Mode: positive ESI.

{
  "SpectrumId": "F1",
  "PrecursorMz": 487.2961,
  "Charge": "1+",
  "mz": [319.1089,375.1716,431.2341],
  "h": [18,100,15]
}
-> Tentatively CC(C)(C)c1cc2c(c(C(C)(C)C)c1)OP(=O)(O)Oc1c(cc(C(C)(C)C)cc1C(C)(C)C)C2 (C29H43O4P, [M+H]+). Class: Organic phosphoric acids and derivatives. Retention time: 324 s.
Structure candidates for C29H43O4P [M+H]+, most likely first: 0.54 CC(C)(C)c1cc2c(c(C(C)(C)C)c1)OP(=O)(O)Oc1c(cc(C(C)(C)C)cc1C(C)(C)C)C2; 0.04 CC(C)(C)c1ccc2c(C(C)(C)C)c1Cc1c(C(C)(C)C)ccc(c1C(C)(C)C)OP(=O)(O)O2; 0.04 COP1(=O)Oc2c(cc(C(C)(C)C)cc2C(C)(C)C)-c2cc(C(C)(C)C)cc(C(C)(C)C)c2O1; 0.04 CC(C)(C)c1cc2c(c(C(C)(C)C)c1)Cc1c(cc(C(C)(C)C)cc1C(C)(C)C)OP(=O)(O)O2; 0.34 other
Peak assignments: 431.2341 C25H36O4P+ (C4H8 lost); 375.1716 C21H28O4P+ (C8H16 lost); 319.1089 C17H20O4P+ (C12H24 lost)

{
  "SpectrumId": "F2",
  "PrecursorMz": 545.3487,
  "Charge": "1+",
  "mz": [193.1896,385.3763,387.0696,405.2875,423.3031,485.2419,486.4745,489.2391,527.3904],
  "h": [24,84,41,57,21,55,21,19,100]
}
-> Tentative composition C31H50N2O4P+. Another ion of the same compound would help confirm this. Retention time: 343 s.

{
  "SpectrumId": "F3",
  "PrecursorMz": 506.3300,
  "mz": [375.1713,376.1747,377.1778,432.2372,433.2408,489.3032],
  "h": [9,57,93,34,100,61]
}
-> Precursor loses NH3 to 489.3032. Retention time: 362 s.

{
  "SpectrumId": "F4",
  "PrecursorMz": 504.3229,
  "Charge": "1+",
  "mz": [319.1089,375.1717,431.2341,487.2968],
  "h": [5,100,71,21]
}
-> Tentative composition C29H47NO4P+. Retention time: 364 s.
Structure candidates for C29H43O4P [M+NH4]+, most likely first: 0.47 CC(C)(C)c1cc2c(c(C(C)(C)C)c1)OP(=O)(O)Oc1c(cc(C(C)(C)C)cc1C(C)(C)C)C2; 0.53 other
Peak assignments: 487.2968 C29H44O4P+ (NH3 lost); 431.2341 C25H36O4P+ (C4H11N lost); 375.1717 C21H28O4P+ (C8H19N lost); 319.1089 C17H20O4P+ (C12H27N lost)

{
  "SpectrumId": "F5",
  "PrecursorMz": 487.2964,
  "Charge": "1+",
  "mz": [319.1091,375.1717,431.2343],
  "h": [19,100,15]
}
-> Tentatively CC(C)(C)c1cc2c(c(C(C)(C)C)c1)OP(=O)(O)Oc1c(cc(C(C)(C)C)cc1C(C)(C)C)C2 (C29H43O4P, [M+H]+). Class: Organic phosphoric acids and derivatives. Retention time: 365 s.
Structure candidates for C29H43O4P [M+H]+, most likely first: 0.54 CC(C)(C)c1cc2c(c(C(C)(C)C)c1)OP(=O)(O)Oc1c(cc(C(C)(C)C)cc1C(C)(C)C)C2; 0.04 CC(C)(C)c1ccc2c(C(C)(C)C)c1Cc1c(C(C)(C)C)ccc(c1C(C)(C)C)OP(=O)(O)O2; 0.04 COP1(=O)Oc2c(cc(C(C)(C)C)cc2C(C)(C)C)-c2cc(C(C)(C)C)cc(C(C)(C)C)c2O1; 0.04 CC(C)(C)c1cc2c(c(C(C)(C)C)c1)Cc1c(cc(C(C)(C)C)cc1C(C)(C)C)OP(=O)(O)O2; 0.34 other
Peak assignments: 431.2343 C25H36O4P+ (C4H8 lost); 375.1717 C21H28O4P+ (C8H16 lost); 319.1091 C17H20O4P+ (C12H24 lost)

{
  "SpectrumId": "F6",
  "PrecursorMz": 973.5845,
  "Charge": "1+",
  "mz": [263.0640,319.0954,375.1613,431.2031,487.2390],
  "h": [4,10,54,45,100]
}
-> Tentative composition C58H87O8P2+. This scan alone may not settle the call. Retention time: 367 s.
Structure candidates for C29H43O4P [2M+H]+, most likely first: 0.30 CC(C)(C)c1cc2c(c(C(C)(C)C)c1)OP(=O)(O)Oc1c(cc(C(C)(C)C)cc1C(C)(C)C)C2; 0.70 other
Peak assignments: 487.2390 C31H36O3P+; 319.0954 C20H15O4+

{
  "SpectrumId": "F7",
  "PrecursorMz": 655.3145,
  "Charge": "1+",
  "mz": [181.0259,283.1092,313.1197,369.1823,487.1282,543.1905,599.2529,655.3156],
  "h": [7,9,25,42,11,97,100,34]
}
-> Formula candidates: C33H53O9P2+ 0.28. Precursor loses C4H8 to 599.2529. Retention time: 376 s.

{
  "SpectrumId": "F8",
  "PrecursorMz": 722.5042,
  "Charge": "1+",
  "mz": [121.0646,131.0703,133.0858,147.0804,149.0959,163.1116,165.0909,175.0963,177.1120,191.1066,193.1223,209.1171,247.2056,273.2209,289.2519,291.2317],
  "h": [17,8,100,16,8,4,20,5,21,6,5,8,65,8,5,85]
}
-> [M+NH4]+ of C37H68O12; a weak lead is CCCCCCCCCc1ccc(OCCOCCOCCOCCOCCOCCOCCOCCOCCOCCOCCO)cc1 or something close to it. Class: Phenol ethers. Retention time: 379 s.
Structure candidates for C37H68O12 [M+NH4]+, most likely first: 0.39 CCCCCCCCCc1ccc(OCCOCCOCCOCCOCCOCCOCCOCCOCCOCCOCCO)cc1; 0.05 CCCCCCC(C)(C)c1ccc(OCCOCCOCCOCCOCCOCCOCCOCCOCCOCCOCCO)cc1; 0.05 CCC(C)CCC(CC)c1ccc(OCCOCCOCCOCCOCCOCCOCCOCCOCCOCCOCCO)cc1; 0.04 CCCCCC(C)(CC)c1ccc(OCCOCCOCCOCCOCCOCCOCCOCCOCCOCCOCCO)cc1; 0.47 other
Peak assignments: 291.2317 C19H31O2+; 289.2519 C20H33O+; 273.2209 C19H29O+; 247.2056 C17H27O+; 209.1171 C12H17O3+; 193.1223 C12H17O2+; 191.1066 C12H15O2+; 177.1120 C8H17O4+; 175.0963 C8H15O4+; 165.0909 C10H13O2+; 163.1116 C11H15O+; 149.0959 C10H13O+; 147.0804 C10H11O+; 133.0858 C6H13O3+; 131.0703 C6H11O3+; 121.0646 C8H9O+

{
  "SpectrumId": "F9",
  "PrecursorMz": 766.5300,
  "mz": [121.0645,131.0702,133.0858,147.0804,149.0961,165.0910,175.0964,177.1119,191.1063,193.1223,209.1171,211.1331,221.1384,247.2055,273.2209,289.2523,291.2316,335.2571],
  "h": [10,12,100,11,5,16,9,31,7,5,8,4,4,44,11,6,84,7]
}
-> [M+NH4]+ of C39H72O13; a weak lead is CCCCCCCCCc1ccc(OCCOCCOCCOCCOCCOCCOCCOCCOCCOCCOCCOCCO)cc1 or something close to it. Class: Phenol ethers. Retention time: 380 s.
Structure candidates for C39H72O13 [M+NH4]+, most likely first: 0.36 CCCCCCCCCc1ccc(OCCOCCOCCOCCOCCOCCOCCOCCOCCOCCOCCOCCO)cc1; 0.04 CCC(C)CCC(CC)c1ccc(OCCOCCOCCOCCOCCOCCOCCOCCOCCOCCOCCOCCO)cc1; 0.03 CCCCCCC(C)(C)c1ccc(OCCOCCOCCOCCOCCOCCOCCOCCOCCOCCOCCOCCO)cc1; 0.57 other
Peak assignments: 335.2571 C21H35O3+; 291.2316 C19H31O2+; 289.2523 C20H33O+; 273.2209 C19H29O+; 247.2055 C17H27O+; 221.1384 C10H21O5+; 211.1331 C12H19O3+; 209.1171 C12H17O3+; 193.1223 C12H17O2+; 191.1063 C12H15O2+; 177.1119 C8H17O4+; 175.0964 C8H15O4+; 165.0910 C10H13O2+; 149.0961 C10H13O+; 147.0804 C10H11O+; 133.0858 C6H13O3+; 131.0702 C6H11O3+; 121.0645 C8H9O+

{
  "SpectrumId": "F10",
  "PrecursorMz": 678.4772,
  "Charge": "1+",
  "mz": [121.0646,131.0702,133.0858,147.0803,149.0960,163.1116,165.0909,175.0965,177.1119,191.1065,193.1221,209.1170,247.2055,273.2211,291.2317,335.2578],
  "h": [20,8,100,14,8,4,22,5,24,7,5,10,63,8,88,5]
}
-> [M+NH4]+ of C35H64O11; a weak lead is CCCCCCCCCc1ccc(OCCOCCOCCOCCOCCOCCOCCOCCOCCOCCO)cc1 or something close to it. Class: Phenol ethers. Retention time: 383 s.
Structure candidates for C35H64O11 [M+NH4]+, most likely first: 0.34 CCCCCCCCCc1ccc(OCCOCCOCCOCCOCCOCCOCCOCCOCCOCCO)cc1; 0.06 CC(C)CC(C)CC(C)c1ccc(OCCOCCOCCOCCOCCOCCOCCOCCOCCOCCO)cc1; 0.06 CCC(C)CCC(CC)c1ccc(OCCOCCOCCOCCOCCOCCOCCOCCOCCOCCO)cc1; 0.04 CCCCCCC(C)(C)c1ccc(OCCOCCOCCOCCOCCOCCOCCOCCOCCOCCO)cc1; 0.03 CC(C)CCCCCCc1ccc(OCCOCCOCCOCCOCCOCCOCCOCCOCCOCCO)cc1; 0.47 other
Peak assignments: 335.2578 C21H35O3+; 291.2317 C19H31O2+; 273.2211 C19H29O+; 247.2055 C17H27O+; 209.1170 C12H17O3+; 193.1221 C12H17O2+; 191.1065 C12H15O2+; 177.1119 C8H17O4+; 175.0965 C8H15O4+; 165.0909 C10H13O2+; 163.1116 C11H15O+; 149.0960 C10H13O+; 147.0803 C10H11O+; 133.0858 C6H13O3+; 131.0702 C6H11O3+; 121.0646 C8H9O+

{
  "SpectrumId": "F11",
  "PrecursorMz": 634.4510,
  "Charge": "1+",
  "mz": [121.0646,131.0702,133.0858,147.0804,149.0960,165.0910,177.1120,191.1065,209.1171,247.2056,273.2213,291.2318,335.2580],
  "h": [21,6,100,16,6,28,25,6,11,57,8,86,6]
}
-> Tentatively Nonoxynol-9, CCCCCCCCCc1ccc(OCCOCCOCCOCCOCCOCCOCCOCCOCCO)cc1 (C33H60O10, [M+NH4]+). Class: Phenol ethers. Retention time: 387 s.
Structure candidates for C33H60O10 [M+NH4]+, most likely first: 0.52 Nonoxynol-9, CCCCCCCCCc1ccc(OCCOCCOCCOCCOCCOCCOCCOCCOCCO)cc1; 0.07 CCC(C)CCC(CC)c1ccc(OCCOCCOCCOCCOCCOCCOCCOCCOCCO)cc1; 0.06 CCC(C)CC(C)(CC)c1ccc(OCCOCCOCCOCCOCCOCCOCCOCCOCCO)cc1; 0.05 CCCCCCC(C)(C)c1ccc(OCCOCCOCCOCCOCCOCCOCCOCCOCCO)cc1; 0.30 other
Peak assignments: 335.2580 C21H35O3+; 291.2318 C19H31O2+; 273.2213 C19H29O+; 247.2056 C17H27O+; 209.1171 C12H17O3+; 191.1065 C12H15O2+; 177.1120 C8H17O4+; 165.0910 C10H13O2+; 149.0960 C10H13O+; 147.0804 C10H11O+; 133.0858 C6H13O3+; 131.0702 C6H11O3+; 121.0646 C8H9O+

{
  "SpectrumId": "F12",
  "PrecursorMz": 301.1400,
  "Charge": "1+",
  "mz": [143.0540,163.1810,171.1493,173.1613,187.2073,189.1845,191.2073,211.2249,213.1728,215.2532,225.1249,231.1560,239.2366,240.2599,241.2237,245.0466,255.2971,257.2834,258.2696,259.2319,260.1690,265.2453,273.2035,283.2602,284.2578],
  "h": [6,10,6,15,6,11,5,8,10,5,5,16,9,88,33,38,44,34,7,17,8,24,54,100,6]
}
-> Ion formula C16H22NaO4+; adduct and structure open. Another ion of the same compound would help confirm this. Retention time: 391 s.

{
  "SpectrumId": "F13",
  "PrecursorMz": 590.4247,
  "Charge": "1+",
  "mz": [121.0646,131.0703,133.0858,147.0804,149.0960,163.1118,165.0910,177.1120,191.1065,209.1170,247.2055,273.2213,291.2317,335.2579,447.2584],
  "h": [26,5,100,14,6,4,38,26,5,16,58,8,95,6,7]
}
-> [M+NH4]+ of C31H56O9; a weak lead is CCCCCCCCCc1ccc(OCCOCCOCCOCCOCCOCCOCCOCCO)cc1 or something close to it. Retention time: 392 s.
Structure candidates for C31H56O9 [M+NH4]+, most likely first: 0.32 CCCCCCCCCc1ccc(OCCOCCOCCOCCOCCOCCOCCOCCO)cc1; 0.06 CCCCCCC(C)(C)c1ccc(OCCOCCOCCOCCOCCOCCOCCOCCO)cc1; 0.04 CCC(C)CCC(CC)c1ccc(OCCOCCOCCOCCOCCOCCOCCOCCO)cc1; 0.04 CCCCC(CCCC)c1ccc(OCCOCCOCCOCCOCCOCCOCCOCCO)cc1; 0.03 CCCCCC(C)(CC)c1ccc(OCCOCCOCCOCCOCCOCCOCCOCCO)cc1; 0.51 other
Peak assignments: 447.2584 C22H39O9+ (C9H21N lost); 291.2317 C19H31O2+; 273.2213 C19H29O+; 247.2055 C17H27O+; 209.1170 C12H17O3+; 191.1065 C12H15O2+; 165.0910 C10H13O2+; 163.1118 C11H15O+; 149.0960 C10H13O+; 147.0804 C10H11O+; 131.0703 C6H11O3+; 121.0646 C8H9O+

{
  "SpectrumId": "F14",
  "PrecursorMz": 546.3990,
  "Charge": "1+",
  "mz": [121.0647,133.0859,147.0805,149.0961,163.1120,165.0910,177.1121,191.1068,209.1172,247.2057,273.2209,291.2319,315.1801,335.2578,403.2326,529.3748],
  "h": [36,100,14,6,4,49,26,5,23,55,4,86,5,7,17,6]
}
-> [M+NH4]+ of C29H52O8; a weak lead is CCCCCCCCCc1ccc(OCCOCCOCCOCCOCCOCCOCCO)cc1 or something close to it. Retention time: 400 s.
Structure candidates for C29H52O8 [M+NH4]+, most likely first: 0.21 CCCCCCCCCc1ccc(OCCOCCOCCOCCOCCOCCOCCO)cc1; 0.17 CCCCCCC(C)(C)c1ccc(OCCOCCOCCOCCOCCOCCOCCO)cc1; 0.62 other
Peak assignments: 529.3748 C29H53O8+ (NH3 lost); 403.2326 C20H35O8+ (C9H21N lost); 315.1801 C16H27O6+; 291.2319 C19H31O2+; 273.2209 C19H29O+; 247.2057 C17H27O+; 209.1172 C12H17O3+; 191.1068 C12H15O2+; 165.0910 C10H13O2+; 163.1120 C11H15O+; 149.0961 C10H13O+; 147.0805 C10H11O+; 121.0647 C8H9O+

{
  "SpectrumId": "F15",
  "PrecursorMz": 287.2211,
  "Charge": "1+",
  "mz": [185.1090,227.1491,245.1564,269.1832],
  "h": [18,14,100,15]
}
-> Ion formula C16H31O4+; adduct and structure open. This scan alone may not settle the call. Some main peaks are unassigned, so the spectrum may be mixed. Retention time: 405 s.

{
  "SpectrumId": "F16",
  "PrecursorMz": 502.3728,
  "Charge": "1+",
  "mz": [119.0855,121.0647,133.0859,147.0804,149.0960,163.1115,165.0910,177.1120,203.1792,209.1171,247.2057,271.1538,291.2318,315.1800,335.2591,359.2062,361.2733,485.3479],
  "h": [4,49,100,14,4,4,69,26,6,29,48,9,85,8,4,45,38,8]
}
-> [M+NH4]+ of C27H48O7; a weak lead is CCCCCCCCCc1ccc(OCCOCCOCCOCCOCCOCCO)cc1 or something close to it. Class: Benzene and substituted derivatives. Retention time: 405 s.
Structure candidates for C27H48O7 [M+NH4]+, most likely first: 0.37 CCCCCCCCCc1ccc(OCCOCCOCCOCCOCCOCCO)cc1; 0.29 CCCCCCC(C)(C)c1ccc(OCCOCCOCCOCCOCCOCCO)cc1; 0.04 CCC(C)CCC(CC)c1ccc(OCCOCCOCCOCCOCCOCCO)cc1; 0.30 other
Peak assignments: 485.3479 C27H49O7+ (NH3 lost); 359.2062 C18H31O7+ (C9H21N lost); 315.1800 C16H27O6+ (C11H25NO lost); 271.1538 C14H23O5+; 247.2057 C17H27O+; 209.1171 C12H17O3+; 203.1792 C15H23+; 165.0910 C10H13O2+; 163.1115 C11H15O+; 149.0960 C10H13O+; 147.0804 C10H11O+; 121.0647 C8H9O+; 119.0855 C9H11+

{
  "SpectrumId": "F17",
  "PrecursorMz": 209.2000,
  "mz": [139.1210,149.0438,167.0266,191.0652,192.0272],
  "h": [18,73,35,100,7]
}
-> Reads as siloxane background ion. This scan alone may not settle the call. Retention time: 411 s.

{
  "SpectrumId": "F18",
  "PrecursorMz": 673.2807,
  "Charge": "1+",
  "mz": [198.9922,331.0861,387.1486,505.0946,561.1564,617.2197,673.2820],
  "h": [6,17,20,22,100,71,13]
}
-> Formula candidates: C33H46NaO13+ 0.61. Top candidate: [M+Na]+ of C33H46O13. If C33H46NaO13+: assigned ions: 617.2197 C29H38NaO13+, 561.1564 C25H30NaO13+, 505.0946 C21H22NaO13+, 387.1486 C14H27O12+, 331.0861 C10H19O12+. Precursor loses C4H8 to 617.2197. Retention time: 418 s.

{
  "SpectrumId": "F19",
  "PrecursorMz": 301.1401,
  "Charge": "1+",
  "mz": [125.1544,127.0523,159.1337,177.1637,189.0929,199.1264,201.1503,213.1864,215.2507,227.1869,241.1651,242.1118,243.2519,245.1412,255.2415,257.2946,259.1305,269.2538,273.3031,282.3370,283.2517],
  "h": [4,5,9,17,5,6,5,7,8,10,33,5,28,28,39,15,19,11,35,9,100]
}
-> Ion formula C16H22NaO4+; adduct and structure open. Another ion of the same compound would help confirm this. Retention time: 419 s.

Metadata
MS platform: LTQ Velos ETD
Study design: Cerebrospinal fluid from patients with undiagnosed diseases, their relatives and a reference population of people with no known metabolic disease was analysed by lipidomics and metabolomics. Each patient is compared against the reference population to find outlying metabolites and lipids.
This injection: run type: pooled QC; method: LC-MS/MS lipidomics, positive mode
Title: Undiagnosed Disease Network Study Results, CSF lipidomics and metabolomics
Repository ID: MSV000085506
